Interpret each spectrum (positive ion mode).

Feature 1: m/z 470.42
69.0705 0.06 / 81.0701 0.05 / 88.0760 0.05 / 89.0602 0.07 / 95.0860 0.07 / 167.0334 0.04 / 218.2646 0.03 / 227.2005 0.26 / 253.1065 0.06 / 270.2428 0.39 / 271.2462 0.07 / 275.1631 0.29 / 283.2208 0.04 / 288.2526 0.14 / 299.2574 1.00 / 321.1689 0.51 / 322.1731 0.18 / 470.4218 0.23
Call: Fragments with one fitting formula: 95.0860 C7H11+, 89.0602 C4H9O2+, 88.0760 C4H10NO+, 69.0705 C5H9+. No formula scored well. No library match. Retention time: 17.9 min.

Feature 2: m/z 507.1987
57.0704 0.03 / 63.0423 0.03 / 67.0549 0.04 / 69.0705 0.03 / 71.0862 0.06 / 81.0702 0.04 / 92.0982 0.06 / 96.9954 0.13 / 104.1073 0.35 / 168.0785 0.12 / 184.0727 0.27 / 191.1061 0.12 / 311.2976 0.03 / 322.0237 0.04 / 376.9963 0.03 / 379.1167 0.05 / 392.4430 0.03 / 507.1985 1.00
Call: Fragments with one fitting formula: 104.1073 C5H14NO+, 81.0702 C6H9+, 71.0862 C5H11+, 69.0705 C5H9+, 67.0549 C5H7+, 57.0704 C4H9+. Often a marker: 104.1073 (choline); isomers are possible. No formula scored well. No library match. Retention time: 17.9 min.

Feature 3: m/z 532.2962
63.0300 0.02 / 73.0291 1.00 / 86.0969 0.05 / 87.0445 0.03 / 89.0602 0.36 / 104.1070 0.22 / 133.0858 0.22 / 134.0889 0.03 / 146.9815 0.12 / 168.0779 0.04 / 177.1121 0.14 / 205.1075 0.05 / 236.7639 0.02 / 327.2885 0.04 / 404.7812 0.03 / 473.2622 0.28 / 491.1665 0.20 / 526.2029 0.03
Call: Fragments with one fitting formula: 104.1070 C5H14NO+, 89.0602 C4H9O2+, 73.0291 C3H5O2+. Often a marker: 104.1070 (choline), 89.0602 (polyethylene glycol unit); isomers are possible. No formula scored well. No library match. Retention time: 17.7 min.

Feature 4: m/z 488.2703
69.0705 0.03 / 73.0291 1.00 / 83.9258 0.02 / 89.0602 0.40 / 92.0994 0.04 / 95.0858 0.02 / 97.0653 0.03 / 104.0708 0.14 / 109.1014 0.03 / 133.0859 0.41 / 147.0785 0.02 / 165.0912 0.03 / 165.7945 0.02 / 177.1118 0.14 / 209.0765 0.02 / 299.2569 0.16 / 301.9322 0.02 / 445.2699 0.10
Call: Fragments with one fitting formula: 104.0708 C4H10NO2+, 89.0602 C4H9O2+, 73.0291 C3H5O2+. Often a marker: 89.0602 (polyethylene glycol unit); isomers are possible. No formula scored well. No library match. Retention time: 17.8 min.

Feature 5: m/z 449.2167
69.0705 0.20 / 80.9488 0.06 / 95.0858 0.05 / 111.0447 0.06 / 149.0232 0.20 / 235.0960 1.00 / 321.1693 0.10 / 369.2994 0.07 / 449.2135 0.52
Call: Fragments with one fitting formula: 111.0447 C6H7O2+, 69.0705 C5H9+. No formula scored well. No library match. Retention time: 17.8 min.

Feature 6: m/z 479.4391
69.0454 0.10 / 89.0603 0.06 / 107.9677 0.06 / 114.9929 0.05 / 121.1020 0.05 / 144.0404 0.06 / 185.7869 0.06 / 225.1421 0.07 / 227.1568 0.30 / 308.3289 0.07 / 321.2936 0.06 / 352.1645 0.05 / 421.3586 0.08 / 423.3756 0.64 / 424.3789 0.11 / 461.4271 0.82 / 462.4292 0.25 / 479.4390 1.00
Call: Fragments with one fitting formula: 121.1020 C9H13+, 89.0603 C4H9O2+, 69.0454 C3H5N2+. No formula scored well. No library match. Retention time: 17.7 min.

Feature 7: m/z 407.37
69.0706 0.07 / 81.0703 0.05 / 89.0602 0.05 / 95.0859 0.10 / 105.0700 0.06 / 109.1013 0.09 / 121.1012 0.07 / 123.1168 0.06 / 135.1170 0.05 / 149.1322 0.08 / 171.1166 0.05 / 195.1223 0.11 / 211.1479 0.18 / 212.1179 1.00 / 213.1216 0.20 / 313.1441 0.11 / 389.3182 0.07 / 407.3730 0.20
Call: Fragments with one fitting formula: 123.1168 C9H15+, 121.1012 C9H13+, 109.1013 C8H13+, 105.0700 C8H9+, 95.0859 C7H11+, 89.0602 C4H9O2+, 81.0703 C6H9+, 69.0706 C5H9+. No formula scored well. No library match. Retention time: 17.7 min.

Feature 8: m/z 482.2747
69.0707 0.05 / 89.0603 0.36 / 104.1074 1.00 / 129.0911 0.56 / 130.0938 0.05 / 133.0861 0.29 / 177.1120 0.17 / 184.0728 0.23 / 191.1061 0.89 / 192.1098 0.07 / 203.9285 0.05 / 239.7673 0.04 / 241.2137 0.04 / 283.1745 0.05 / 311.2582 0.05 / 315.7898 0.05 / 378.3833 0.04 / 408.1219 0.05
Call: Fragments with one fitting formula: 133.0861 C6H13O3+, 129.0911 C7H13O2+, 104.1074 C5H14NO+, 89.0603 C4H9O2+. Often a marker: 133.0861 (polyethylene glycol unit), 104.1074 (choline), 89.0603 (polyethylene glycol unit); isomers are possible. No formula scored well. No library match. Retention time: 17.8 min.

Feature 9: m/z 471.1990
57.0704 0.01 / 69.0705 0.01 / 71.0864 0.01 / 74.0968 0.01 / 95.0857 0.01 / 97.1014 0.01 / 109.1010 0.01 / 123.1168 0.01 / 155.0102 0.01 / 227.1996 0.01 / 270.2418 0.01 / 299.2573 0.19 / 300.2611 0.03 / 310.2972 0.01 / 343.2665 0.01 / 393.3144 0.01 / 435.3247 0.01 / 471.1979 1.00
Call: Fragments with one fitting formula: 97.1014 C7H13+, 95.0857 C7H11+. No formula scored well. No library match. Retention time: 17.7 min.

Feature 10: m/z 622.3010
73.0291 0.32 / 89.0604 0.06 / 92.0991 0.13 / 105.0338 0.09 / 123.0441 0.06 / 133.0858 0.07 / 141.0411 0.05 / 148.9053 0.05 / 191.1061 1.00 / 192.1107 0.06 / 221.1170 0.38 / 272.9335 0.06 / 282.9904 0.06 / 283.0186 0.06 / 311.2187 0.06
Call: Fragments with one fitting formula: 89.0604 C4H9O2+, 73.0291 C3H5O2+. No formula scored well. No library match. Retention time: 17.8 min.

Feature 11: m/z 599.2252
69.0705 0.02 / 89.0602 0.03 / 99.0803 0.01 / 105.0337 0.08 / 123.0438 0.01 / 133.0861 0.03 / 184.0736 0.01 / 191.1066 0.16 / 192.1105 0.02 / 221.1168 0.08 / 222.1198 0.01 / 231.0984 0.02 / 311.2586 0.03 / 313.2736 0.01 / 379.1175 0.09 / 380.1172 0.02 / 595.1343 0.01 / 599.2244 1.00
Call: Fragments with one fitting formula: 133.0861 C6H13O3+, 89.0602 C4H9O2+, 69.0705 C5H9+. Often a marker: 133.0861 (polyethylene glycol unit), 89.0602 (polyethylene glycol unit); isomers are possible. No formula scored well. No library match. Retention time: 17.8 min.

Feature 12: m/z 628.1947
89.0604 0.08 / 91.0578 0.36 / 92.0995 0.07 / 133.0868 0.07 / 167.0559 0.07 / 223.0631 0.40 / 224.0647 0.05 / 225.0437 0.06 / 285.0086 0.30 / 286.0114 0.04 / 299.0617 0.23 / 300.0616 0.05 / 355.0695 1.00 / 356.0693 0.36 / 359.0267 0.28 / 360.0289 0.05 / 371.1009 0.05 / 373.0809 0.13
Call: Likely siloxane background ion. Retention time: 17.8 min.

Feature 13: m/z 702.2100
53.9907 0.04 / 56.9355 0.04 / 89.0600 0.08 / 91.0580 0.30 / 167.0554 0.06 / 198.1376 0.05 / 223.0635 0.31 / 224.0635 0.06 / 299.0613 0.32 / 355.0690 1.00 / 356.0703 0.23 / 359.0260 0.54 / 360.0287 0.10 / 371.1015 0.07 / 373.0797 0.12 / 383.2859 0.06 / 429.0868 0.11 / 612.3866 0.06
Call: Likely siloxane background ion. Retention time: 17.7 min.

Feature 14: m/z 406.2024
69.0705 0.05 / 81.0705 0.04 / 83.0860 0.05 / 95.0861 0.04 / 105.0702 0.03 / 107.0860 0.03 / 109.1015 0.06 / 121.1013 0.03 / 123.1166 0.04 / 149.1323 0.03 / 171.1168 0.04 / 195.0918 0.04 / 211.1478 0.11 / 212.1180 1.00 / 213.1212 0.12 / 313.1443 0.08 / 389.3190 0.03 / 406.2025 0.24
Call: Fragments with one fitting formula: 109.1015 C8H13+, 69.0705 C5H9+. No formula scored well. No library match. Retention time: 17.7 min.

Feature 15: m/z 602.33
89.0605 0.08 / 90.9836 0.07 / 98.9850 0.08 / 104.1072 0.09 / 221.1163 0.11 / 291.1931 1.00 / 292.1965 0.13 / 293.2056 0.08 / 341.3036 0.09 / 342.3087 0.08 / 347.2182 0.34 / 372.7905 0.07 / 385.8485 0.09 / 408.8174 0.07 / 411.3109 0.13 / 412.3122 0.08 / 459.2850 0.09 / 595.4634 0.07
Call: Fragments with one fitting formula: 104.1072 C5H14NO+, 89.0605 C4H9O2+. No formula scored well. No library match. Retention time: 17.7 min.

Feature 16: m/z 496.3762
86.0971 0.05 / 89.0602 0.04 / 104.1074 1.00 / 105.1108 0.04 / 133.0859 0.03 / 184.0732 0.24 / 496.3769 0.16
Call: Fragments with one fitting formula: 104.1074 C5H14NO+. Often a marker: 104.1074 (choline); isomers are possible. No formula scored well. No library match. Retention time: 17.7 min.

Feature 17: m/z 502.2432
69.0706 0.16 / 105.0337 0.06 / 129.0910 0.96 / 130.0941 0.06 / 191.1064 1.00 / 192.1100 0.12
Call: Fragments with one fitting formula: 69.0706 C5H9+. No formula scored well. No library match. Retention time: 17.9 min.

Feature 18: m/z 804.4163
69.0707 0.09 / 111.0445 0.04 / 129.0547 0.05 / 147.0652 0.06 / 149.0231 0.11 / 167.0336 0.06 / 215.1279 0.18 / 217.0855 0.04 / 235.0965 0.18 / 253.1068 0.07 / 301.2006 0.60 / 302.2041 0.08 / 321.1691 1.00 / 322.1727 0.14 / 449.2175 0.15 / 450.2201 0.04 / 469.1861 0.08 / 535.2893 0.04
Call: Fragments with one fitting formula: 129.0547 C6H9O3+, 69.0707 C5H9+. No formula scored well. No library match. Retention time: 17.8 min.

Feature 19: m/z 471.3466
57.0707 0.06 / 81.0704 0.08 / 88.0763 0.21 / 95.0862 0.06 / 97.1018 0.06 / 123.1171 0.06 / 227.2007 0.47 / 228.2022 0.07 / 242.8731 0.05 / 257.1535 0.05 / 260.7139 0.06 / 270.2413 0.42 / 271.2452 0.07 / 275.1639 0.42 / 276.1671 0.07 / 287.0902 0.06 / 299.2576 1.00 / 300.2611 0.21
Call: Fragments with one fitting formula: 123.1171 C9H15+, 97.1018 C7H13+, 95.0862 C7H11+, 88.0763 C4H10NO+, 81.0704 C6H9+, 57.0707 C4H9+. No formula scored well. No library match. Retention time: 17.9 min.

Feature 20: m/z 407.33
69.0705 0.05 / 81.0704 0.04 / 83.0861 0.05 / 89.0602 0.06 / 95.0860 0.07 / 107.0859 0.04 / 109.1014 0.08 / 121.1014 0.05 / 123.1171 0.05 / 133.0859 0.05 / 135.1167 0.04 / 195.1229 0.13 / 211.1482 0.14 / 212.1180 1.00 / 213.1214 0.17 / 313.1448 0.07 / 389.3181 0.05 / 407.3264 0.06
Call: Fragments with one fitting formula: 121.1014 C9H13+, 109.1014 C8H13+, 95.0860 C7H11+, 89.0602 C4H9O2+, 69.0705 C5H9+. No formula scored well. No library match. Retention time: 17.8 min.

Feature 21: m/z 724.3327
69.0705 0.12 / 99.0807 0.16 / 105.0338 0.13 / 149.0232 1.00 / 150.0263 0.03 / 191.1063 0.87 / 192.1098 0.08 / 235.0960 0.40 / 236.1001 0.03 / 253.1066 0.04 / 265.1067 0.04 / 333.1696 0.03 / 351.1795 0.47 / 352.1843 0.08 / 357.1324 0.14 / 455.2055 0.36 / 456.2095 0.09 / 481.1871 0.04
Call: Fragments with one fitting formula: 99.0807 C6H11O+, 69.0705 C5H9+. No formula scored well. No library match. Retention time: 17.7 min.

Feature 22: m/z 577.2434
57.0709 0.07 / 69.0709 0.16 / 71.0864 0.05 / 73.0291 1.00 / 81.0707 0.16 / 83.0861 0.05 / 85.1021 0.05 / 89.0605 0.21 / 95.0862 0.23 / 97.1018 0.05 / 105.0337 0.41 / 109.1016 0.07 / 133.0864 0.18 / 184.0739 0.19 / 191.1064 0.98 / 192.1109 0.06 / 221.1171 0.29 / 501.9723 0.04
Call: Fragments with one fitting formula: 133.0864 C6H13O3+, 109.1016 C8H13+, 97.1018 C7H13+, 95.0862 C7H11+, 89.0605 C4H9O2+, 81.0707 C6H9+, 73.0291 C3H5O2+. Often a marker: 133.0864 (polyethylene glycol unit), 89.0605 (polyethylene glycol unit); isomers are possible. No formula scored well. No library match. Retention time: 17.8 min.

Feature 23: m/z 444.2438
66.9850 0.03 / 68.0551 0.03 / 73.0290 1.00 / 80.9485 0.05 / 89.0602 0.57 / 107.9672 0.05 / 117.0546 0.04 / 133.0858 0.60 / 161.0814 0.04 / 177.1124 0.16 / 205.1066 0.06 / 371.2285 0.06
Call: Fragments with one fitting formula: 89.0602 C4H9O2+, 73.0290 C3H5O2+. Often a marker: 89.0602 (polyethylene glycol unit); isomers are possible. No formula scored well. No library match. Retention time: 17.8 min.

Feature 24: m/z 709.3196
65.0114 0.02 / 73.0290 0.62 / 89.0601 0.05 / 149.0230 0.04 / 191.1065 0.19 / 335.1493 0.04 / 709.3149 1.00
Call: Fragments with one fitting formula: 89.0601 C4H9O2+, 73.0290 C3H5O2+. No formula scored well. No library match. Retention time: 17.7 min.

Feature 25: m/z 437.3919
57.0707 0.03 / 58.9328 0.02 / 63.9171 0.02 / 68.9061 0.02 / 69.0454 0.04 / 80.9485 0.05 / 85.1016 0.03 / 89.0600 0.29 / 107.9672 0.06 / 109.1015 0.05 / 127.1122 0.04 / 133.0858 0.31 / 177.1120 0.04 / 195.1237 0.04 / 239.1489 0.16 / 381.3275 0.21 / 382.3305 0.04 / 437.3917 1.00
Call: Fragments with one fitting formula: 127.1122 C8H15O+, 109.1015 C8H13+, 89.0600 C4H9O2+, 85.1016 C6H13+, 69.0454 C3H5N2+, 57.0707 C4H9+. Often a marker: 89.0600 (polyethylene glycol unit); isomers are possible. No formula scored well. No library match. Retention time: 17.6 min.

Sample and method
Organism: Theonella swinhoei
Mass spectrometer: Q Exactive
Study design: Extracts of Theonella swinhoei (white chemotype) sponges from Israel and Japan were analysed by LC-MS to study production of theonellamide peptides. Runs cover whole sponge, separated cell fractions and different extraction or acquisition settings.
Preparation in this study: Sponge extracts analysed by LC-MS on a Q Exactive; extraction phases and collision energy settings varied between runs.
Study: Theonella swinhoei (white chemotype)
